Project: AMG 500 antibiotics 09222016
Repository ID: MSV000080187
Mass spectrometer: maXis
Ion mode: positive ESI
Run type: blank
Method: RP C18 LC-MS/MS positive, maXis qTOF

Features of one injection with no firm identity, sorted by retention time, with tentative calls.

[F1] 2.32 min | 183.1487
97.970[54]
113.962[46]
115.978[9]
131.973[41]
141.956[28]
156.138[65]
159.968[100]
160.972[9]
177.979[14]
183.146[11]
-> Ion C10H19N2O+, likely [M+H]+ of C10H18N2O; structure open. Much of the strong signal is not assigned to this ion.

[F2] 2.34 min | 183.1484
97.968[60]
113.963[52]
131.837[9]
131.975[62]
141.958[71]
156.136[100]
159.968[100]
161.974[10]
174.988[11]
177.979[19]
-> Ion formula C10H19N2O+; adduct and structure open. A better scan would help confirm this. Much of the strong signal is not assigned to this ion.

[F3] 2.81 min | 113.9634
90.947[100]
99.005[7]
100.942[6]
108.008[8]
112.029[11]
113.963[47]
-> Likely iron adduct ion: FeC2H4NO+. A better scan would help confirm this.

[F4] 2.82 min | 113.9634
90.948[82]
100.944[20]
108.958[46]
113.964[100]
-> Likely iron adduct ion: FeC2H4NO+. A better scan would help confirm this.

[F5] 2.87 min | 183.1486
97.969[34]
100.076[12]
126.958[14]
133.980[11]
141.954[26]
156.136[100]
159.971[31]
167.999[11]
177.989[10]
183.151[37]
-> Ion formula C10H19N2O+; adduct and structure open. A better scan would help confirm this. Much of the strong signal is not assigned to this ion.

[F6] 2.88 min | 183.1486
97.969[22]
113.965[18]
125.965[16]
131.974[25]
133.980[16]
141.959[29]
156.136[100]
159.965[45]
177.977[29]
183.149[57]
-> Ion formula C10H19N2O+; adduct and structure open. A better scan would help confirm this. Much of the strong signal is not assigned to this ion.

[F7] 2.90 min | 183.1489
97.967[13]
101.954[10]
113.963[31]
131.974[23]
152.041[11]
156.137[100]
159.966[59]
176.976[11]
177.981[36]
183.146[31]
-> Ion C10H19N2O+, likely [M+H]+ of C10H18N2O; structure open. Much of the strong signal is not assigned to this ion.

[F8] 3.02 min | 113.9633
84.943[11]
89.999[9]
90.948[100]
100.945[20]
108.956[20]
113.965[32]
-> Likely iron adduct ion: FeC2H4NO+. A better scan would help confirm this.

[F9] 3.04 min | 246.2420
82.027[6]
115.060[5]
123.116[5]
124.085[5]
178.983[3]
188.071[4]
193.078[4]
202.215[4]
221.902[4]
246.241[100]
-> Ion formula C14H32NO2+; adduct and structure open. A better scan would help confirm this.

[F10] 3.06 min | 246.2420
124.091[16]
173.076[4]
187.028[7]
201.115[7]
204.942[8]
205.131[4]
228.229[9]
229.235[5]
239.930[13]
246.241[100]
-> Ion formula C14H32NO2+; adduct and structure open. A better scan would help confirm this.

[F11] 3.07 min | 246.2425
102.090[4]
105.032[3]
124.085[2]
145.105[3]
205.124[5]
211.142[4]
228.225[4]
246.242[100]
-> Ion formula probably C14H32NO2+.

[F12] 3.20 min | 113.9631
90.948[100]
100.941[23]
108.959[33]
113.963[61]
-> Likely inorganic or metal-containing ion.

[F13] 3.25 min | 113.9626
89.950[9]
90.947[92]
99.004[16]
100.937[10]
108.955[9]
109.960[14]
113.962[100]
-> Likely inorganic or metal-containing ion.

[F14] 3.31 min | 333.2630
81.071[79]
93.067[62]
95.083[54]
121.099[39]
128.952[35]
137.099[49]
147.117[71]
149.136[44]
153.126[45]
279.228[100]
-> Ion formula probably C18H37O5+. A better scan would help confirm this.

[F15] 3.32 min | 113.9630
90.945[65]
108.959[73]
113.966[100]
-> Likely inorganic or metal-containing ion. A better scan would help confirm this.

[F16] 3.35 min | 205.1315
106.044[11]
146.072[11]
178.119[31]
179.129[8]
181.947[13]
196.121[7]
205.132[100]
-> Ion formula C10H18N2NaO+; adduct and structure open. Another ion of the same compound would help confirm this.

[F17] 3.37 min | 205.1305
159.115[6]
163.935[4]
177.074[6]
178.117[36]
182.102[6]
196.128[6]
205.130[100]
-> Ion formula probably C10H18N2NaO+. A better scan would help confirm this.

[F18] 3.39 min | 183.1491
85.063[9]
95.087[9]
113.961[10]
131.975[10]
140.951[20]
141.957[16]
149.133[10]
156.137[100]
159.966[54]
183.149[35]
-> Ion C10H19N2O+, likely [M+H]+ of C10H18N2O; structure open. A better scan would help confirm this.
Peaks:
  156.137 C9H18NO+ (HCN lost)
  183.149 C10H19N2O+ (precursor)

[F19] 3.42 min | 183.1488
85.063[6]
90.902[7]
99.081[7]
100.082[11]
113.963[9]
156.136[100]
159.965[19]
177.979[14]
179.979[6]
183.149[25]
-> Ion formula C10H19N2O+; adduct and structure open. A better scan would help confirm this. Much of the strong signal is not assigned to this ion.

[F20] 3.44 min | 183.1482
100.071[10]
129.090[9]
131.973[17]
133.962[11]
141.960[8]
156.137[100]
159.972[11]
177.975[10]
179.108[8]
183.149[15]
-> Ion C10H19N2O+, likely [M+H]+ of C10H18N2O; structure open. A better scan would help confirm this.
Peaks:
  156.137 C9H18NO+ (HCN lost)
  183.149 C10H19N2O+ (precursor)

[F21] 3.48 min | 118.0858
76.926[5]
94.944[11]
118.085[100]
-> Ion formula probably C5H12NO2+. A better scan would help confirm this.

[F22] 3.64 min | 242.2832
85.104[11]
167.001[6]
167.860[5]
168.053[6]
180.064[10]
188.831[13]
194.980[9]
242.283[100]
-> Ion formula probably C16H36N+. A better scan would help confirm this.

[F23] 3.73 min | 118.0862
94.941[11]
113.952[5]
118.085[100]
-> Ion formula probably C5H12NO2+. A better scan would help confirm this.

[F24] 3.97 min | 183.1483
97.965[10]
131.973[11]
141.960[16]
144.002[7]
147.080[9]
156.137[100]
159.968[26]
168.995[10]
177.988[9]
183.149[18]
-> Ion formula probably C10H19N2O+. A better scan would help confirm this. Much of the strong signal is not assigned to this ion.

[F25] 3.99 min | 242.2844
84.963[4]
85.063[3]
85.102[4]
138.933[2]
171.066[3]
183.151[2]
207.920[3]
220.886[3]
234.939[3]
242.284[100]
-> Ion formula C16H36N+; adduct and structure open.

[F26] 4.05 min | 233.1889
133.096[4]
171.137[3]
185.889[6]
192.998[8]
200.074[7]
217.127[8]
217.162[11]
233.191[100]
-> Ion formula C16H25O+; adduct and structure open. A better scan would help confirm this.

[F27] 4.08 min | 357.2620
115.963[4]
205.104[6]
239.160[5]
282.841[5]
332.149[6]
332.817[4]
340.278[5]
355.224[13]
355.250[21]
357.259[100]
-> Ion formula probably C18H38NaO5+. Another ion of the same compound would help confirm this.

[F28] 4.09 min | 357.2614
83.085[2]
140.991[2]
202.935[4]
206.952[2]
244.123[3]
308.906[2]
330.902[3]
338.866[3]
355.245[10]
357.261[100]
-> Ion formula C18H38NaO5+; adduct and structure open. Another ion of the same compound would help confirm this.

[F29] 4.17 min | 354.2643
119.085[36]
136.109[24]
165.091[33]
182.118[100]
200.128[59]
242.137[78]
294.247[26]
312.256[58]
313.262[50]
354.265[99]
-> Ion formula C20H36NO4+; adduct and structure open.

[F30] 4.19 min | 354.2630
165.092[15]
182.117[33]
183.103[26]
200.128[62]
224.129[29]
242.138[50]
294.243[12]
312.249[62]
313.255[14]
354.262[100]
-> Ion formula probably C20H36NO4+. A better scan would help confirm this.
Peaks:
  165.092 C10H13O2+
  182.117 C10H16NO2+
  183.103 C10H15O3+
  200.128 C10H18NO3+
  224.129 C12H18NO3+
  242.138 C12H20NO4+
  294.243 C18H32NO2+ (C2H4O2 lost)
  354.262 C20H36NO4+ (precursor)

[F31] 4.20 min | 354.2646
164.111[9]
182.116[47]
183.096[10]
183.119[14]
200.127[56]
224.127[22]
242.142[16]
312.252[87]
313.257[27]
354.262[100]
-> Ion formula C20H36NO4+; adduct and structure open. A better scan would help confirm this.
Peaks:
  182.116 C10H16NO2+
  200.127 C10H18NO3+
  224.127 C12H18NO3+
  312.252 C18H34NO3+ (C2H2O lost)
  354.262 C20H36NO4+ (precursor)

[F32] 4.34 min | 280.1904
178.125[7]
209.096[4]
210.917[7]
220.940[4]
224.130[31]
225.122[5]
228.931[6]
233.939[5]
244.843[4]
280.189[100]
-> Ion formula probably C16H26NO3+.

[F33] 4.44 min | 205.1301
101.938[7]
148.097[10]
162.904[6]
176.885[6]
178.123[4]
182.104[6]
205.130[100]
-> Ion formula probably C10H18N2NaO+. Another ion of the same compound would help confirm this.

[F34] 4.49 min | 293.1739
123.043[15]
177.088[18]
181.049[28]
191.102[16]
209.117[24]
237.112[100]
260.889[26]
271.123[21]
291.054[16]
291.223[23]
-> Ion formula probably C17H25O4+.
Peaks:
  123.043 C7H7O2+
  181.049 C9H9O4+
  209.117 C12H17O3+ (C5H8O lost)
  237.112 C13H17O4+ (C4H8 lost)
